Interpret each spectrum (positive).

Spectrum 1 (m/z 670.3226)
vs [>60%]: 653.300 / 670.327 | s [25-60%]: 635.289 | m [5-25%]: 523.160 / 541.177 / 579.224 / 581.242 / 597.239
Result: Best ion formula, uncertain: C33H54NO9P2+. (p = 0.58). Retention 1.3 min.
Peak formulas, by exact mass: 670.327 = C33H54NO9P2+ (precursor); 653.300 = C33H51O9P2+ (NH3 lost); 635.289 = C33H49O8P2+ (H2O + NH3 lost); 597.239 = C29H43O9P2+ (C4H11N lost); 581.242 = C29H43O8P2+ (C4H11NO lost); 541.177 = C25H35O9P2+

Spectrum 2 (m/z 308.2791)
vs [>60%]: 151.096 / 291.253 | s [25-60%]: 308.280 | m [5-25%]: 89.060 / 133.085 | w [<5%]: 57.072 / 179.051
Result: Best ion formula, uncertain: C16H38NO4+. (p = 0.69). Retention 1.3 min.
Structure candidates for C16H34O4 [M+NH4]+, most likely first: 2-[2-(2-decoxyethoxy)ethoxy]ethanol, CCCCCCCCCCOCCOCCOCCO, p=0.20; 2-[2-[2-(3-methylnonoxy)ethoxy]ethoxy]ethanol, CCCCCCC(C)CCOCCOCCOCCO, p=0.04; 2-[2-[2-(8-methylnonoxy)ethoxy]ethoxy]ethanol, CC(C)CCCCCCCOCCOCCOCCO, p=0.04; 2-[2-[2-(2-methylnonoxy)ethoxy]ethoxy]ethanol, CCCCCCCC(C)COCCOCCOCCO, p=0.03; something else, p=0.69
Peak formulas, by exact mass: 308.280 = C16H38NO4+ (precursor); 291.253 = C16H35O4+ (NH3 lost); 151.096 = C6H15O4+

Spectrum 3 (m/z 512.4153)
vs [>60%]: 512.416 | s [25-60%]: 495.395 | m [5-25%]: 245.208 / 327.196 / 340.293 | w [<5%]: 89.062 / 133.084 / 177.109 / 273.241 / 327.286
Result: Best ion formula, uncertain: C26H58NO8+. This scan alone may not settle the call. Retention 1.4 min.

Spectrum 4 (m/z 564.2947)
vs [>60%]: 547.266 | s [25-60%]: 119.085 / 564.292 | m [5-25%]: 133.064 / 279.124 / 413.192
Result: Best ion formula, uncertain: C33H42NO7+. (p = 0.57). Retention 1.5 min.
Peak formulas, by exact mass: 564.292 = C33H42NO7+ (precursor); 547.266 = C33H39O7+ (NH3 lost); 279.124 = C15H19O5+; 119.085 = C9H11+

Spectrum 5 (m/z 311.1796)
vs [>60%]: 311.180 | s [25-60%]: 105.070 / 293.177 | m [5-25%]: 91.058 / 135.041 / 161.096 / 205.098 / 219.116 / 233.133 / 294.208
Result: Losses from the precursor: C6H6 to 233.133. Small ions: 105.070 C8H9+. No confident formula. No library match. Retention 1.6 min.

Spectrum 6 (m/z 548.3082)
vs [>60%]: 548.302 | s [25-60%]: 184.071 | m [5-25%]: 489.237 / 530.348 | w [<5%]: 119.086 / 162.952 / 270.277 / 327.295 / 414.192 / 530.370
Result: Losses from the precursor: C3H9N to 489.237. Small ions: 119.086 C9H11+. No confident formula. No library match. Retention 1.8 min.

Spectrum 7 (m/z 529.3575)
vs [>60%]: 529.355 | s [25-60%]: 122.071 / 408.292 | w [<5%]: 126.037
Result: Likely formula C30H49N4O2S ([M]+, ion C30H49N4O2S+). (p = 0.88). Retention 1.8 min.
Structure candidates for C30H49N4O2S [M]+, most likely first: CCCCCCCCC=CCCCCCCCC(=O)OCCc1sc[n+](Cc2cnc(C)nc2N)c1C (in silico), p=0.14; something else, p=0.86
Peak formulas, by exact mass: 529.355 = C30H49N4O2S+ (precursor); 126.037 = C6H8NS+; 122.071 = C6H8N3+

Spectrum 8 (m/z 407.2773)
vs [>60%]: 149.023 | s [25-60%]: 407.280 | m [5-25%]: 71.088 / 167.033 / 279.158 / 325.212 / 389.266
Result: Best ion formula, uncertain: C24H39O5+. Another ion of the same compound would help confirm this. (p = 0.87). Retention 2.0 min.
Peak formulas, by exact mass: 407.280 = C24H39O5+ (precursor); 389.266 = C24H37O4+ (H2O lost); 279.158 = C16H23O4+; 149.023 = C8H5O3+

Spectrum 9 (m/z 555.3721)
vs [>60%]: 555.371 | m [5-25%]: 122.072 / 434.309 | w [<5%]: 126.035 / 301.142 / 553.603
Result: Best ion formula, uncertain: C32H51N4O2S+. (p = 0.68). Retention 2.1 min.
Structure candidates for C32H51N4O2S [M]+, most likely first: CCCCCC=CCC=CCCCCCCCCCC(=O)OCCc1sc[n+](Cc2cnc(C)nc2N)c1C (in silico), p=0.11; CCCCCC=CCC=CCCCCCCCCCC(=O)Nc1nc(C)ncc1C[n+]1csc(CCO)c1C (in silico), p=0.04; something else, p=0.85
Peak formulas, by exact mass: 555.371 = C32H51N4O2S+ (precursor); 434.309 = C26H44NO2S+; 122.072 = C6H8N3+

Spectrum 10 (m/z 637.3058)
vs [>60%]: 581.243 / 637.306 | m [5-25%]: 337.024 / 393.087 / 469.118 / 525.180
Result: Best ion formula, uncertain: C33H51O8P2+. Another ion of the same compound would help confirm this. (p = 0.76). Retention 2.5 min.
Peak formulas, by exact mass: 637.306 = C33H51O8P2+ (precursor); 581.243 = C29H43O8P2+ (C4H8 lost); 525.180 = C25H35O8P2+; 469.118 = C21H27O8P2+; 393.087 = C15H23O8P2+; 337.024 = C11H15O8P2+

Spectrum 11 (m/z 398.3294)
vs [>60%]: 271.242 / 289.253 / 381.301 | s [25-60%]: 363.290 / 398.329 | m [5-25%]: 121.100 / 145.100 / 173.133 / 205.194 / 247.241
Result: Likely formula C23H40O4 ([M+NH4]+, ion C23H44NO4+). Likely class: Glycerolipids. (p = 0.99). Retention 2.7 min.
Peak formulas, by exact mass: 398.329 = C23H44NO4+ (precursor); 381.301 = C23H41O4+ (NH3 lost); 363.290 = C23H39O3+ (H2O + NH3 lost); 289.253 = C20H33O+; 271.242 = C20H31+; 247.241 = C18H31+; 173.133 = C13H17+; 145.100 = C11H13+

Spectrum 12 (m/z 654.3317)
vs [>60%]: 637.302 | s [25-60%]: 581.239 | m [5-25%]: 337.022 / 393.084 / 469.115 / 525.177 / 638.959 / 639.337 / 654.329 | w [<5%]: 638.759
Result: Best ion formula, uncertain: C33H54NO8P2+. This spectrum alone may not be enough to confirm it. (p = 0.69). Retention 2.7 min.
Structure candidates for C33H50O8P2 [M+NH4]+, most likely first: CC(C)(C)c1ccc(OP2(=O)OCC3(CO2)COP(=O)(Oc2ccc(C(C)(C)C)cc2C(C)(C)C)OC3)c(C(C)(C)C)c1, p=0.34; something else, p=0.66
Peak formulas, by exact mass: 654.329 = C33H54NO8P2+ (precursor); 637.302 = C33H51O8P2+ (NH3 lost); 525.177 = C25H35O8P2+; 469.115 = C21H27O8P2+; 393.084 = C15H23O8P2+

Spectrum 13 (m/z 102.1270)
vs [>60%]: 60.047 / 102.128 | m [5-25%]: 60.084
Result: Best ion formula, uncertain: C6H16N+. Retention 2.9 min.

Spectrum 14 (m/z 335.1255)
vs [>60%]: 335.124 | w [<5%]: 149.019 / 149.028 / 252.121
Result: Best ion formula, uncertain: C19H20NaO4+. Another ion of the same compound would help confirm this. Retention 2.9 min.

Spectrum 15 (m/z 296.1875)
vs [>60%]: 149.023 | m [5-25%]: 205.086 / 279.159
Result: [M+NH4]+ of C16H22O4; a weak lead is Dibutyl phthalate, CCCCOC(=O)c1ccccc1C(=O)OCCCC or something close to it. This scan alone may not settle the call. (p = 0.61). Retention 3.0 min.
Structure candidates for C16H22O4 [M+NH4]+, most likely first: Dibutyl phthalate, CCCCOC(=O)c1ccccc1C(=O)OCCCC, p=0.61; something else, p=0.39
Peak formulas, by exact mass: 279.159 = C16H23O4+ (NH3 lost); 149.023 = C8H5O3+

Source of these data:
Organism or sample type: Homo sapiens
Material: HuH-7_Lok liver cell line cells
Medium: delipidated serum DMEM
Genotype: PNPLA3 knockdown (shRNA)
Treatment: BSA-oleate
Dose: 200 µM oleate for 24 h
Strain: HuH-7_Lok
Project: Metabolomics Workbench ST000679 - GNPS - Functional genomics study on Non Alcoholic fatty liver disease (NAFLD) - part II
Keywords: Metabolomics Workbench, ST000679, MS analysis
Repository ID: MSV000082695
